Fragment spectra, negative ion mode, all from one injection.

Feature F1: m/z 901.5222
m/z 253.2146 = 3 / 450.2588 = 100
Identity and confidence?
Tentative composition C42H83N2O14P2-. Another ion of the same compound would help confirm this. Confidence 0.57.

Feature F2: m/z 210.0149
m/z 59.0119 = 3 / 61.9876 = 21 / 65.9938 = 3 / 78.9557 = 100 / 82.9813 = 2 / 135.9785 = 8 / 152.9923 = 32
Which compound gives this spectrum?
Likely inorganic or metal-containing ion. Confidence 0.80.

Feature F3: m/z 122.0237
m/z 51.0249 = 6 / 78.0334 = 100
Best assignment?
Tentatively nicotinic acid, O=C(O)c1cccnc1 (C6H5NO2, [M-H]-). Confidence 0.52.
Chance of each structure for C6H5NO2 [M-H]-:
0.52 nicotinic acid, O=C(O)c1cccnc1
0.16 Isonicotinic acid, O=C(O)c1ccncc1
0.05 5-cyanopent-2-ynoic acid, N#CCCC#CC(=O)O
0.27 not listed
Fragment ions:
51.0249 C4H3- loss of C2HNO2
78.0334 C5H4N- loss of CO2
